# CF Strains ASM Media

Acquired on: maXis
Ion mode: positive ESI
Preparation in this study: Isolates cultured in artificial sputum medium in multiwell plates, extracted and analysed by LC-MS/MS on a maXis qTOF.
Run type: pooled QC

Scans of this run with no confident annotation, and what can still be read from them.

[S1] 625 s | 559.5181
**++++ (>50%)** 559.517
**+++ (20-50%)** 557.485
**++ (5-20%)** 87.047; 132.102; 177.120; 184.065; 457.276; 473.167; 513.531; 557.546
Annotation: Ion formula probably C34H68N2NaO2+. Another ion of the same compound would help confirm this.

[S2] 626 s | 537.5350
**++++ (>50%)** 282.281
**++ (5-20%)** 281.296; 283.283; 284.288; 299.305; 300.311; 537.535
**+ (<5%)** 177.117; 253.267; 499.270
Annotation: Tentatively N-[2-(hexadecanoylamino)ethyl]hexadecanamide, CCCCCCCCCCCCCCCC(=O)NCCNC(=O)CCCCCCCCCCCCCCC or a related isomer (C34H68N2O2, [M+H]+). A better scan would help confirm this. Confidence 0.56.
Candidates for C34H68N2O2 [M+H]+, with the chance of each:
  N-[2-(hexadecanoylamino)ethyl]hexadecanamide, CCCCCCCCCCCCCCCC(=O)NCCNC(=O)CCCCCCCCCCCCCCC (56%)
  2-hexyl-N-[2-(2-hexyldecanoylamino)ethyl]decanamide, CCCCCCCCC(CCCCCC)C(=O)NCCNC(=O)C(CCCCCC)CCCCCCCC (3%)
  something else (41%)

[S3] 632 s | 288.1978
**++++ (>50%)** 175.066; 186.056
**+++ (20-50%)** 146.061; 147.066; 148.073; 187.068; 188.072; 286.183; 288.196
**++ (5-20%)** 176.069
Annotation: Ion formula probably C18H26NO2+. Some main peaks are unassigned, so the spectrum may be mixed.

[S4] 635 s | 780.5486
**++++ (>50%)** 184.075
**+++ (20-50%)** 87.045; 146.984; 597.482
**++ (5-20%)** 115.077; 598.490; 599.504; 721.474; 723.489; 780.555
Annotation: Neutral losses: C3H9N to 721.474. Fragments: 184.075 C12H10NO+, 146.984 C4H4O4P+. Ion formula probably C44H79NO8P+. Confidence 0.64.

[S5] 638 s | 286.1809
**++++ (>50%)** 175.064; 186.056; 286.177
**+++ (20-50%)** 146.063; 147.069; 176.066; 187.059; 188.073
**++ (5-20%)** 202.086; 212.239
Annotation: Ranked ion formulas (unconfirmed): C18H24NO2+ (score 0.59, explains 33%). If right, neutral C18H23NO2, [M+H]+. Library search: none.

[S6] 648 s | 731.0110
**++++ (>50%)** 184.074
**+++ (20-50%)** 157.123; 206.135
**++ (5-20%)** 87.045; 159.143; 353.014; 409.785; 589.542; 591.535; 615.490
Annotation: Small ions: 157.123 C9H17O2+, 87.045 C4H7O2+. No formula scored well. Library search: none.

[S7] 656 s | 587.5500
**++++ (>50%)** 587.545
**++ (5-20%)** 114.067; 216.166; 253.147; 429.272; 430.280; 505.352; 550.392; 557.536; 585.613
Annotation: Neutral losses: CH2O to 557.536. Ion formula probably C36H72N2NaO2+. Another ion of the same compound would help confirm this.

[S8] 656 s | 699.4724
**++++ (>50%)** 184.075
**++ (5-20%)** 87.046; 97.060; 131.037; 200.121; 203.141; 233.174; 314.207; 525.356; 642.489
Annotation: Ion formula probably C37H68N2O8P+.

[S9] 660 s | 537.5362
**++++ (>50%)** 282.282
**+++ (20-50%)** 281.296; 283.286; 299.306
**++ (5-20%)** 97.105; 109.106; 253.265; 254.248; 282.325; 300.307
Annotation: Assigned ions: 299.306 C18H39N2O+, 281.296 C18H37N2+, 254.248 C16H32NO+, 253.265 C16H33N2+. Likely formula C34H68N2O2 ([M+H]+, ion C34H69N2O2+). Some main peaks are unassigned, so the spectrum may be mixed.

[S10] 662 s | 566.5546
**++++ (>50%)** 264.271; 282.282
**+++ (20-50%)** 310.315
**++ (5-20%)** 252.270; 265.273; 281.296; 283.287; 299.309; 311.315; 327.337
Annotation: Composition C36H72NO3+; not identified further. A better scan would help confirm this. Some main peaks are unassigned, so the spectrum may be mixed.

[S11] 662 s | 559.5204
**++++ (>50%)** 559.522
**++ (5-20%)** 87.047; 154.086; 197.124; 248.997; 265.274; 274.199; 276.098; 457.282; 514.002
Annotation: Ion formula probably C34H68N2NaO2+. Another ion of the same compound would help confirm this.

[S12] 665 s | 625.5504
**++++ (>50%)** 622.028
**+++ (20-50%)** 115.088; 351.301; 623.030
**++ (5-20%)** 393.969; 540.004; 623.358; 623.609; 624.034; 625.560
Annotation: Small ions: 115.088 C5H11N2O+. No formula scored well. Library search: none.

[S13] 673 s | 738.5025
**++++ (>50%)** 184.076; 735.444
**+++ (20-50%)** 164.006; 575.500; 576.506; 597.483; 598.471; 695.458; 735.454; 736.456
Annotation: Neutral losses: C2H8NO4P to 597.483. Ion formula probably C39H74NNaO8P+. A better scan would help confirm this. Confidence 0.64.

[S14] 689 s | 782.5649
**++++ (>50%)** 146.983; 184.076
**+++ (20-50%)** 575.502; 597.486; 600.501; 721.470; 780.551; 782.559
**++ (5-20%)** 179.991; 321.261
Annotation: Ion formula probably C42H82NNaO8P+. This spectrum alone may not be enough to confirm it. Confidence 0.54.

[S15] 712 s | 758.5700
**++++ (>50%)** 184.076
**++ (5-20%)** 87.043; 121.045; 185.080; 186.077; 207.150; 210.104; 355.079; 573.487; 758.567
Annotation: Assigned ions: 573.487 C37H65O4+, 186.077 C8H12NO4+, 184.076 C12H10NO+, 87.043 C4H7O2+. Likely formula C42H80NO8P ([M+H]+, ion C42H81NO8P+). Class: Glycerophospholipids. Confidence 0.96.

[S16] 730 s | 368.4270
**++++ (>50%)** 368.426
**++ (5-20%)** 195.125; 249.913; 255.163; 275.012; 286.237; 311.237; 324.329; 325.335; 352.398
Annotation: Ion formula probably C25H54N+. A better scan would help confirm this.

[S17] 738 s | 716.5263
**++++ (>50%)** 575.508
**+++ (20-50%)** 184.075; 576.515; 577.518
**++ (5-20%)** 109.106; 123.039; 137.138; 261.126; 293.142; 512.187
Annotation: Neutral losses: C2H8NO4P to 575.508. Main product ions: 577.518 C37H69O4+, 575.508 C37H67O4+, 184.075 C12H10NO+. Ion formula probably C39H75NO8P+. Class: Glycerophospholipids. Confidence 0.74.

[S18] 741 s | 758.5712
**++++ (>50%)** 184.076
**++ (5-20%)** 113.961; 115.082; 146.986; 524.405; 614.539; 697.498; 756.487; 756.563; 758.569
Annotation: Likely formula C42H80NO8P ([M+H]+, ion C42H81NO8P+). Class: Glycerophospholipids. Confidence 0.93.

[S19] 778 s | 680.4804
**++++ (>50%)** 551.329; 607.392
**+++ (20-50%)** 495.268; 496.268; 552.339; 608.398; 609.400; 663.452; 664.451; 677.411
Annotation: Neutral losses: NH3 to 663.452. Ion formula probably C42H67NO4P+. Confidence 0.57.
Candidates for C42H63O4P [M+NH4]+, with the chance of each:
  Tris(2,4-di-tert-butylphenyl)phosphate, CC(C)(C)c1ccc(OP(=O)(Oc2ccc(C(C)(C)C)cc2C(C)(C)C)Oc2ccc(C(C)(C)C)cc2C(C)(C)C)c(C(C)(C)C)c1 (30%)
  something else (70%)

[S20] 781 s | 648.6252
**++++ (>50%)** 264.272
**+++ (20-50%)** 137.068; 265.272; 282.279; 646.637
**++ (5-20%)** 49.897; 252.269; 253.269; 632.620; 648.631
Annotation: Ion formula probably C42H82NO3+. Some main peaks are unassigned, so the spectrum may be mixed.

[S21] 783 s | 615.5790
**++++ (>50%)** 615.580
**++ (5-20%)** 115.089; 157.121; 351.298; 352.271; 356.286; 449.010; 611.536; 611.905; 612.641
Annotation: Ion formula probably C38H76N2NaO2+. Another ion of the same compound would help confirm this.

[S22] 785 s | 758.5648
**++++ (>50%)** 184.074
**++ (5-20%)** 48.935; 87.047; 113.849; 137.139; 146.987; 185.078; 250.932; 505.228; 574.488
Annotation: Ion formula probably C42H81NO8P+. Confidence 0.52.

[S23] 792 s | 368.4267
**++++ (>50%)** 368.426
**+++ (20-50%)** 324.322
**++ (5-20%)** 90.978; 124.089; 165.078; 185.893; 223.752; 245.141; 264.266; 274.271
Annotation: Ion formula probably C25H54N+. A better scan would help confirm this.
